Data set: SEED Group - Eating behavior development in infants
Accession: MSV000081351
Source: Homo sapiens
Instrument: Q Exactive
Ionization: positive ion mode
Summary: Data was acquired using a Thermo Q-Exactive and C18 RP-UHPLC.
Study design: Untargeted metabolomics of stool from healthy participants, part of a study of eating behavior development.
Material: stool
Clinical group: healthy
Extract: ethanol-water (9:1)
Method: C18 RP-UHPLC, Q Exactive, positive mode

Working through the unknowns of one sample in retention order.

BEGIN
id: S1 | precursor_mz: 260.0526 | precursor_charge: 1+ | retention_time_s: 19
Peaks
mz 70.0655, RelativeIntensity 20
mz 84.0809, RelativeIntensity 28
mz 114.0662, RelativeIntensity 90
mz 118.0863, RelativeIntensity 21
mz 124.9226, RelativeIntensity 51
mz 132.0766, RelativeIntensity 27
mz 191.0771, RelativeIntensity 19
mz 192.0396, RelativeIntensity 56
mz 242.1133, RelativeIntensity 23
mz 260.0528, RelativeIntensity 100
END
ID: Likely inorganic or metal-containing ion. A better scan would help confirm this.

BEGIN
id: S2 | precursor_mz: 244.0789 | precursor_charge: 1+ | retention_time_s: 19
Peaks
mz 60.0812, RelativeIntensity 3, ion C3H10N+
mz 70.0654, RelativeIntensity 7, ion C4H8N+
mz 84.0808, RelativeIntensity 4, ion C5H10N+
mz 86.0965, RelativeIntensity 4, ion C5H12N+
mz 100.0755, RelativeIntensity 3, ion C5H10NO+
mz 176.0657, RelativeIntensity 11
mz 198.9889, RelativeIntensity 4
mz 226.0684, RelativeIntensity 16, ion C8H13NNaO5+ (loss of H2O)
mz 226.1213, RelativeIntensity 4
mz 244.0785, RelativeIntensity 100, ion C8H15NNaO6+ (precursor)
END
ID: Best ion formula, uncertain: C8H15NNaO6+.

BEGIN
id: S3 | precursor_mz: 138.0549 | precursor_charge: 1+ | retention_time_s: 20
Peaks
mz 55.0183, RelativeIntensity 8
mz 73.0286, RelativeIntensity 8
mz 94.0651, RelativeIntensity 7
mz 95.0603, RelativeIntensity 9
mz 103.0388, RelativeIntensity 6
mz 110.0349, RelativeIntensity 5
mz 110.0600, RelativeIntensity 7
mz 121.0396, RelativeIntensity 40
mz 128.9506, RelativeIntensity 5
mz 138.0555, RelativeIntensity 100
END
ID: Best ion formula, uncertain: C7H8NO2+.

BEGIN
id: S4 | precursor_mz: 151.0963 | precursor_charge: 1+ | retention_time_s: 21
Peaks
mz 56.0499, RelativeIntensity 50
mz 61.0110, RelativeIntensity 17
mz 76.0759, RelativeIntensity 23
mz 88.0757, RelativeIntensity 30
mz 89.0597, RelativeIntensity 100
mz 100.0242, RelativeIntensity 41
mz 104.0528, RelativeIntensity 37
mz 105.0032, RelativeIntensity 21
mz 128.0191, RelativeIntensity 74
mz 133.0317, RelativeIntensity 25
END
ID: Fragments with one fitting formula: 89.0597 C4H9O2+, 88.0757 C4H10NO+, 76.0759 C3H10NO+, 56.0499 C3H6N+. Commonly read as 89.0597 (polyethylene glycol unit), though other structures fit. No confident formula. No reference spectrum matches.

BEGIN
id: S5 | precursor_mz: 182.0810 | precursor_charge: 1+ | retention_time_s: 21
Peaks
mz 87.0440, RelativeIntensity 16, ion C4H7O2+ (loss of C5H5NO)
mz 103.0389, RelativeIntensity 17, ion C4H7O3+ (loss of C5H5N)
mz 113.9636, RelativeIntensity 36
mz 119.0491, RelativeIntensity 23, ion C8H7O+ (loss of CH5NO2)
mz 123.0439, RelativeIntensity 36, ion C7H7O2+ (loss of C2H5NO)
mz 131.9741, RelativeIntensity 15
mz 136.0756, RelativeIntensity 100, ion C8H10NO+ (loss of CH2O2)
mz 147.0440, RelativeIntensity 18, ion C9H7O2+ (loss of H2O + NH3)
mz 165.0544, RelativeIntensity 32, ion C9H9O3+ (loss of NH3)
mz 182.0811, RelativeIntensity 82, ion C9H12NO3+ (precursor)
END
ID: Tentatively Tyrosine, NC(Cc1ccc(O)cc1)C(=O)O (C9H11NO3, [M+H]+).
Ranked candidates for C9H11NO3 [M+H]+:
  Tyrosine, NC(Cc1ccc(O)cc1)C(=O)O, p=0.66
  not listed, p=0.34

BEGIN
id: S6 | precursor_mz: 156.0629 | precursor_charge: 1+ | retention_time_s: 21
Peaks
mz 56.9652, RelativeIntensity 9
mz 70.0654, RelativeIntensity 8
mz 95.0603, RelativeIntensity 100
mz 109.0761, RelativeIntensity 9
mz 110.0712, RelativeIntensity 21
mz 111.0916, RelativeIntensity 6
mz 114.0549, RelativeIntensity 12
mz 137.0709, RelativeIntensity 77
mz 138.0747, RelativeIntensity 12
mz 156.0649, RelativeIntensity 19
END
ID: The ion is C5H11NNaO3+. Another ion of the same compound would help confirm this. Much of the strong signal is not assigned to this ion.

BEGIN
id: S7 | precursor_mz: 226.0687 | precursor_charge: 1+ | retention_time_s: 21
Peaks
mz 70.0654, RelativeIntensity 22, ion C4H8N+
mz 84.0808, RelativeIntensity 23, ion C5H10N+
mz 87.0441, RelativeIntensity 61, ion C4H7O2+
mz 89.0597, RelativeIntensity 26, ion C4H9O2+
mz 96.0443, RelativeIntensity 36, ion C5H6NO+
mz 103.0389, RelativeIntensity 63, ion C4H7O3+
mz 126.0549, RelativeIntensity 31, ion C6H8NO2+
mz 163.0966, RelativeIntensity 67
mz 209.1289, RelativeIntensity 50
mz 226.0697, RelativeIntensity 100, ion C8H13NNaO5+ (precursor)
END
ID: Best ion formula, uncertain: C8H13NNaO5+. A better scan would help confirm this.

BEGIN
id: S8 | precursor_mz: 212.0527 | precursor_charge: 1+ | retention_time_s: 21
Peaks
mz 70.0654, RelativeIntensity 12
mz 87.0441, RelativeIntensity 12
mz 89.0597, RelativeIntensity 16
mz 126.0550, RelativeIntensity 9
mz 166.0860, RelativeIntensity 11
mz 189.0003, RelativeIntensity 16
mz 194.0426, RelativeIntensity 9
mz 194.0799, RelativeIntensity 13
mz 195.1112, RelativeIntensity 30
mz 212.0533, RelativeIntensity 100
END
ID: The ion is C7H11NNaO5+. Another ion of the same compound would help confirm this.

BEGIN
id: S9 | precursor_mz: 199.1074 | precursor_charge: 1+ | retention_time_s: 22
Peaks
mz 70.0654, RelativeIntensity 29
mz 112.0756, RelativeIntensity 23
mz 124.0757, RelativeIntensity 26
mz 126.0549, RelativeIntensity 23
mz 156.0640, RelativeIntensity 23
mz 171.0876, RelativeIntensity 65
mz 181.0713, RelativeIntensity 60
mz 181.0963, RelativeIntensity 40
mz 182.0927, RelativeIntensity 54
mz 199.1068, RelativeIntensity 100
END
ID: The ion is C9H15N2O3+. A better scan would help confirm this.

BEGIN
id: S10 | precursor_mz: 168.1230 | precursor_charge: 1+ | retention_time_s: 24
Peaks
mz 84.9598, RelativeIntensity 27
mz 89.0597, RelativeIntensity 100, ion C4H9O2+ (loss of C2H9NO2)
mz 102.9702, RelativeIntensity 6
mz 107.0491, RelativeIntensity 5
mz 107.0702, RelativeIntensity 5, ion C4H11O3+ (loss of C2H7NO)
mz 126.0549, RelativeIntensity 13
mz 128.0192, RelativeIntensity 5
mz 133.0858, RelativeIntensity 10
mz 150.0550, RelativeIntensity 5
mz 151.0966, RelativeIntensity 35, ion C6H15O4+ (loss of NH3)
END
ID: Tentatively Triethylene glycol, OCCOCCOCCO (C6H14O4, [M+NH4]+). Class: Organooxygen compounds.
Ranked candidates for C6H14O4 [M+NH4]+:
  Triethylene glycol, OCCOCCOCCO, p=0.68
  1-[1-(1-hydroxyethoxy)ethoxy]ethanol, CC(O)OC(C)OC(C)O, p=0.04
  not listed, p=0.28

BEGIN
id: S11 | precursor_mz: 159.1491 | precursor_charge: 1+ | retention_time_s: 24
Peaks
mz 70.0654, RelativeIntensity 8, ion C4H8N+ (loss of C4H11NO)
mz 72.9374, RelativeIntensity 8
mz 86.0601, RelativeIntensity 15, ion C4H8NO+ (loss of C4H11N)
mz 86.0965, RelativeIntensity 100, ion C5H12N+ (loss of C3H7NO)
mz 97.0076, RelativeIntensity 7
mz 113.9637, RelativeIntensity 43
mz 125.0025, RelativeIntensity 14
mz 131.9742, RelativeIntensity 20
mz 142.1227, RelativeIntensity 49, ion C8H16NO+ (loss of NH3)
mz 159.1492, RelativeIntensity 40, ion C8H19N2O+ (precursor)
END
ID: [M+H]+ of C8H18N2O, probably C3:0 Cadaverine, CCC(=O)NCCCCCN. Class: Carboxylic acids and derivatives.
Ranked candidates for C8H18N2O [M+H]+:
  C3:0 Cadaverine, CCC(=O)NCCCCCN, p=0.75
  not listed, p=0.25

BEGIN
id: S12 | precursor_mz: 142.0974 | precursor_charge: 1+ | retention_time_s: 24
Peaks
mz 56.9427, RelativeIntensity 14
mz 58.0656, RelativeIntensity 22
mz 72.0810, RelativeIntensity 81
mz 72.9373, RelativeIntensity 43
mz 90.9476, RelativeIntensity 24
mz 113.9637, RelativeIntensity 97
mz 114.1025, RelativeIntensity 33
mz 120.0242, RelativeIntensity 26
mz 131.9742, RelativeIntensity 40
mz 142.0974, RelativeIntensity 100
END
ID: The ion is C6H12N3O+. A better scan would help confirm this. Much of the strong signal is not assigned to this ion.

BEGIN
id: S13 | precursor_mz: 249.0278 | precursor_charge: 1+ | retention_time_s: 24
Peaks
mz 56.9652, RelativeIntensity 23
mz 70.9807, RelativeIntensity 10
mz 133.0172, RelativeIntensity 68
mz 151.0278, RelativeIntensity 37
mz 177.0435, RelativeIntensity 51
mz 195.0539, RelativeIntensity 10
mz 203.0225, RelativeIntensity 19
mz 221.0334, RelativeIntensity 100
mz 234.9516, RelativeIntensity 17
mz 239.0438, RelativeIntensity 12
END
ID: Reads as calcium adduct ion (CaC7H13O7+).

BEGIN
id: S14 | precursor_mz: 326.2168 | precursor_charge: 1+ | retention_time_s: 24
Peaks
mz 86.0965, RelativeIntensity 70, ion C5H12N+
mz 89.0597, RelativeIntensity 79, ion C4H9O2+
mz 107.0702, RelativeIntensity 7, ion C4H11O3+
mz 132.1019, RelativeIntensity 75, ion C6H14NO2+
mz 133.0859, RelativeIntensity 42
mz 151.0965, RelativeIntensity 6, ion C6H15O4+
mz 177.1122, RelativeIntensity 8
mz 195.1227, RelativeIntensity 100, ion C8H19O5+
mz 196.1260, RelativeIntensity 4
mz 207.0539, RelativeIntensity 3
END
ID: Best ion formula, uncertain: C14H32NO7+. Another ion of the same compound would help confirm this.

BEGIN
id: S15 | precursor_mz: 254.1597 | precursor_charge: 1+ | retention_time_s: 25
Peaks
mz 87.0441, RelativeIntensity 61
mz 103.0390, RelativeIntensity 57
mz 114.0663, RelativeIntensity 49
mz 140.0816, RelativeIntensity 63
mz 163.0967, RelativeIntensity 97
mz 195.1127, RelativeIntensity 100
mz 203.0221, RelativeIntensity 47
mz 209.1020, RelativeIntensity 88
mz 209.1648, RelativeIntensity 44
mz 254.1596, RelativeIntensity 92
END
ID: The ion is C11H20N5O2+. A better scan would help confirm this.

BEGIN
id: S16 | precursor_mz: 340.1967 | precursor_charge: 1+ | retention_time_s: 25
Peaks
mz 86.0965, RelativeIntensity 82, ion C5H12N+
mz 87.0441, RelativeIntensity 9, ion C4H7O2+
mz 89.0597, RelativeIntensity 5, ion C4H9O2+
mz 103.0389, RelativeIntensity 11, ion C4H7O3+
mz 132.1019, RelativeIntensity 100, ion C6H14NO2+
mz 133.1053, RelativeIntensity 4
mz 133.9977, RelativeIntensity 8
mz 163.0965, RelativeIntensity 21, ion C7H15O4+
mz 191.0915, RelativeIntensity 7, ion C8H15O5+
mz 209.1020, RelativeIntensity 19, ion C8H17O6+
END
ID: Best ion formula, uncertain: C14H30NO8+.

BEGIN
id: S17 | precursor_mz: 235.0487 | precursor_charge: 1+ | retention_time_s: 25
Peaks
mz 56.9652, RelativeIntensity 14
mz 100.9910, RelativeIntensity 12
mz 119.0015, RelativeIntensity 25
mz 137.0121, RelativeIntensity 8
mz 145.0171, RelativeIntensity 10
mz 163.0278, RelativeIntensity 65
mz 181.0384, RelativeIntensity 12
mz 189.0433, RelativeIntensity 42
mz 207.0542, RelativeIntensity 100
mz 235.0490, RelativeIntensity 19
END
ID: Likely metal adduct ion.

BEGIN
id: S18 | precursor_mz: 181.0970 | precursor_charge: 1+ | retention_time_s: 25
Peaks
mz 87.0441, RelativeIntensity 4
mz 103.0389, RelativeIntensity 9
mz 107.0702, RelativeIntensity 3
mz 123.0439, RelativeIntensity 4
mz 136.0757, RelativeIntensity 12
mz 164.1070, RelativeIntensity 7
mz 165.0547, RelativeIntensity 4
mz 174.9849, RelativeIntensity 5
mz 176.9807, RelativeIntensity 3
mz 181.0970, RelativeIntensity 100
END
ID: The ion is C9H13N2O2+.

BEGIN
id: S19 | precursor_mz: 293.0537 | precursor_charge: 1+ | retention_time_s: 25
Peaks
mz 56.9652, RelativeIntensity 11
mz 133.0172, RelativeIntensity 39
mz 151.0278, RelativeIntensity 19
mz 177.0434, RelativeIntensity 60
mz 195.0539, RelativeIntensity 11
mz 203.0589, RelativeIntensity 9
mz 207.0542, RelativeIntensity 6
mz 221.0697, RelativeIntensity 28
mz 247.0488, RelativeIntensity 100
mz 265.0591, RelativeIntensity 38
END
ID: Reads as calcium adduct ion (CaC9H17O8+).

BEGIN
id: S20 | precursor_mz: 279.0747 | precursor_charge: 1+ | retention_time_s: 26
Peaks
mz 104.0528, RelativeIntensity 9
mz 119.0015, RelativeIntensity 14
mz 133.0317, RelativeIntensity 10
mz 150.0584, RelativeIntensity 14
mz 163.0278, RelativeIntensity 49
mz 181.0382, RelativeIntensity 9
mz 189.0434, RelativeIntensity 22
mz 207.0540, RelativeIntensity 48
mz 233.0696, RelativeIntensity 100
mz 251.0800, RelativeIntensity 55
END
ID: Likely metal adduct ion.

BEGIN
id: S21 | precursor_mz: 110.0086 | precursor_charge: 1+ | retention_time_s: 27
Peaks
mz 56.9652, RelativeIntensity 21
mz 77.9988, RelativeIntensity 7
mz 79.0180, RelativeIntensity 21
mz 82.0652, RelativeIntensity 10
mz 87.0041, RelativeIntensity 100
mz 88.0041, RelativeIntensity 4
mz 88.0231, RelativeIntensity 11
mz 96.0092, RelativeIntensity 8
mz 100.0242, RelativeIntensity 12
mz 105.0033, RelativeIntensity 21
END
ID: Reads as magnesium adduct ion (MgC3H4NO2+).

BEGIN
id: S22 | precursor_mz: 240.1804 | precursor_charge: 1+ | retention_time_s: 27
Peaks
mz 84.9598, RelativeIntensity 3
mz 89.0597, RelativeIntensity 70, ion C4H9O2+
mz 103.0390, RelativeIntensity 4
mz 107.0703, RelativeIntensity 7, ion C4H11O3+
mz 133.0859, RelativeIntensity 37
mz 151.0964, RelativeIntensity 5, ion C6H15O4+ (loss of C4H11NO)
mz 177.1122, RelativeIntensity 8
mz 195.1227, RelativeIntensity 100, ion C8H19O5+ (loss of C2H7N)
mz 196.1259, RelativeIntensity 5
mz 223.1443, RelativeIntensity 3
END
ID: [M+NH4]+ of C10H22O5, probably 3,6,9,12-Tetraoxatetradecan-1-ol, CCOCCOCCOCCOCCO. Class: Organooxygen compounds.
Ranked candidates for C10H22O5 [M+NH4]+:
  3,6,9,12-Tetraoxatetradecan-1-ol, CCOCCOCCOCCOCCO, p=0.73
  not listed, p=0.27

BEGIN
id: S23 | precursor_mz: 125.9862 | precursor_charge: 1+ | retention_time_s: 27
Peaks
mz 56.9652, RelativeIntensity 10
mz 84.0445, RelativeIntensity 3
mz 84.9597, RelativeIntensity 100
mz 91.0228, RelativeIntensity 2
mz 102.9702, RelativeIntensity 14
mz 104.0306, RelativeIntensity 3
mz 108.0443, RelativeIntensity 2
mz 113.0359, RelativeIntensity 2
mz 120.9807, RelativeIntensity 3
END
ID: Reads as calcium adduct ion (CaC3H4NO2+).

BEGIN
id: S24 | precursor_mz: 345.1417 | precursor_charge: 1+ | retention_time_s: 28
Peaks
mz 89.0597, RelativeIntensity 26, ion C4H9O2+
mz 133.0858, RelativeIntensity 17
mz 177.1122, RelativeIntensity 4
mz 195.0873, RelativeIntensity 5
mz 209.1029, RelativeIntensity 4
mz 211.1205, RelativeIntensity 4, ion C12H16N2Na+
mz 255.1087, RelativeIntensity 38
mz 327.1296, RelativeIntensity 4
mz 327.2000, RelativeIntensity 5
mz 345.1406, RelativeIntensity 100, ion C16H22N2NaO5+ (precursor)
END
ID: Best ion formula, uncertain: C16H22N2NaO5+.

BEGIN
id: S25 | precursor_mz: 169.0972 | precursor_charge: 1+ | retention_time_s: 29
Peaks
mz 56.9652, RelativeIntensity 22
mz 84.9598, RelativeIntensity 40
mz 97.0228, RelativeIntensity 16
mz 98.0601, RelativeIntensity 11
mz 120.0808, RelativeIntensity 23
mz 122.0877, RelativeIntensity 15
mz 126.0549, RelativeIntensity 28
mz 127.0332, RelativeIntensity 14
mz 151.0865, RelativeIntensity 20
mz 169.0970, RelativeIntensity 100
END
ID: Likely formula C8H12N2O2 ([M+H]+, ion C8H13N2O2+).

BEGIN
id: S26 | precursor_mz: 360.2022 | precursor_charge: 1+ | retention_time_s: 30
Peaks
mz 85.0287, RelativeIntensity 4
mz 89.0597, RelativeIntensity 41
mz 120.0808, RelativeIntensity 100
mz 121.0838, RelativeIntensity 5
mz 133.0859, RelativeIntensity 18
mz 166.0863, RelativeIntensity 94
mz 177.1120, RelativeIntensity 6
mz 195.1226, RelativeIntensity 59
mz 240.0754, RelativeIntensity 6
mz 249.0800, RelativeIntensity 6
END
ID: Fragments with one fitting formula: 120.0808 C8H10N+, 89.0597 C4H9O2+. Commonly read as 120.0808 (phenylalanine immonium), 89.0597 (polyethylene glycol unit), though other structures fit. Tentative formulas, best first: C17H30NO7+, score 0.30. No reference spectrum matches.

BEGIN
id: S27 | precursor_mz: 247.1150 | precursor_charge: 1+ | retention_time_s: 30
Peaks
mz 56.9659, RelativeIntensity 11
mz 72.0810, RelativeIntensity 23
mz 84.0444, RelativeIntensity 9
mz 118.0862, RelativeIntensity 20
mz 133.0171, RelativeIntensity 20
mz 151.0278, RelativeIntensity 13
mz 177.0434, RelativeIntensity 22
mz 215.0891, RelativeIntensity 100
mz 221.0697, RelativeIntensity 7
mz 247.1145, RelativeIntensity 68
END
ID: Best ion formula, uncertain: C9H20NaO6+.

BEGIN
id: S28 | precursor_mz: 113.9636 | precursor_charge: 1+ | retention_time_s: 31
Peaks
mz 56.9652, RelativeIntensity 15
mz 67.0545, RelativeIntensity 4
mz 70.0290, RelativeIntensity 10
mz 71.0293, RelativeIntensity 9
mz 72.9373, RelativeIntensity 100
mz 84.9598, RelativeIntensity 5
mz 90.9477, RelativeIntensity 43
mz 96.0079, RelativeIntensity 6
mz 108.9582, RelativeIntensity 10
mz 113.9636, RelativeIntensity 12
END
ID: Reads as iron adduct ion (FeC2H4NO+).

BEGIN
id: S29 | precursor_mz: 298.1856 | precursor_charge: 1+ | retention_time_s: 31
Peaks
mz 87.0442, RelativeIntensity 31, ion C4H7O2+
mz 89.0598, RelativeIntensity 39, ion C4H9O2+
mz 103.0389, RelativeIntensity 72, ion C4H7O3+
mz 131.0704, RelativeIntensity 23, ion C6H11O3+
mz 133.0859, RelativeIntensity 47
mz 207.1228, RelativeIntensity 39, ion C9H19O5+ (loss of C3H9NO2)
mz 235.1182, RelativeIntensity 27, ion C10H19O6+ (loss of C2H9NO)
mz 253.1282, RelativeIntensity 66, ion C10H21O7+ (loss of C2H7N)
mz 258.0646, RelativeIntensity 27
mz 276.0750, RelativeIntensity 100
END
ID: Likely formula C12H24O7 ([M+NH4]+, ion C12H28NO7+). A better scan would help confirm this.
Ranked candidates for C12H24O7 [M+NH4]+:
  CCOC(=O)COCCOCCOCCOCCO, p=0.21
  not listed, p=0.79

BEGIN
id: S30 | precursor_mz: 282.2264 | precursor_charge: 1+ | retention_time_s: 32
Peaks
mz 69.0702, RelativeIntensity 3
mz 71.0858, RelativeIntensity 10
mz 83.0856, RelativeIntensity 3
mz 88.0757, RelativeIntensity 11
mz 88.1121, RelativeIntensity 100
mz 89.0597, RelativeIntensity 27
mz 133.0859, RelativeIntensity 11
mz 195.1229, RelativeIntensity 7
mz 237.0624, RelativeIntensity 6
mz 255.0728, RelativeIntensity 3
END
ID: Fragments with one fitting formula: 88.1121 C5H14N+, 71.0858 C5H11+. No confident formula. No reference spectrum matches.

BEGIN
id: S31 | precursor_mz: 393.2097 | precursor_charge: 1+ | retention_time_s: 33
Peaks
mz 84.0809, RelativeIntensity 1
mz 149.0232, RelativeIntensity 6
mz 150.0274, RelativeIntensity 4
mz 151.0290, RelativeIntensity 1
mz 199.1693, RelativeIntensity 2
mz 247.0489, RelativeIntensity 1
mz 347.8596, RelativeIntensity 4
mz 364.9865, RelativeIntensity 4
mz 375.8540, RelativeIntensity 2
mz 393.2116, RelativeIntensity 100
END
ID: Fragments with one fitting formula: 84.0809 C5H10N+. Commonly read as 84.0809 (lysine or pipecolate immonium), though other structures fit. No confident formula. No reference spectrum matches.

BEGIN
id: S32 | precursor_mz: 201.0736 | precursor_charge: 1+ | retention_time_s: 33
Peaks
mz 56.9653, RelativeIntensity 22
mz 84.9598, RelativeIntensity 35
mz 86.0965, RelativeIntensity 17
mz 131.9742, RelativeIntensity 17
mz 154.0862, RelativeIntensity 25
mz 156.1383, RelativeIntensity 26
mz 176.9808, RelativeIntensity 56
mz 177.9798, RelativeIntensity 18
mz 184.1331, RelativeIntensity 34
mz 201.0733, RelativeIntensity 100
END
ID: No confident formula. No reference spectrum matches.

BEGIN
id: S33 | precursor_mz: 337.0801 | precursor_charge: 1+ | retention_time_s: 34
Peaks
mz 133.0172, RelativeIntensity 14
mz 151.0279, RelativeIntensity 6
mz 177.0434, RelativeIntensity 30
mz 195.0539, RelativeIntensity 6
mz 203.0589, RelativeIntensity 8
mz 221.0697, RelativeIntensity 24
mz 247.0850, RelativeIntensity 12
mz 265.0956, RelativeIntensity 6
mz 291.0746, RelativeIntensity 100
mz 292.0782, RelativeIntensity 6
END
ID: Likely metal adduct ion.

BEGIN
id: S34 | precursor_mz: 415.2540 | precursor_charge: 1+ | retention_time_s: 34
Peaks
mz 70.0654, RelativeIntensity 5
mz 73.0286, RelativeIntensity 6, ion C3H5O2+
mz 87.0440, RelativeIntensity 6, ion C4H7O2+
mz 89.0597, RelativeIntensity 100, ion C4H9O2+
mz 119.0855, RelativeIntensity 5, ion C9H11+
mz 133.0858, RelativeIntensity 54
mz 177.1117, RelativeIntensity 11
mz 350.8737, RelativeIntensity 5
mz 368.8827, RelativeIntensity 12
mz 378.8704, RelativeIntensity 19
END
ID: Likely Nonaethylene glycol, OCCOCCOCCOCCOCCOCCOCCOCCOCCO or a close isomer (C18H38O10, [M+H]+). Class: Organooxygen compounds.
Ranked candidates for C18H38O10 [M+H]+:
  Nonaethylene glycol, OCCOCCOCCOCCOCCOCCOCCOCCOCCO, p=0.42
  not listed, p=0.58
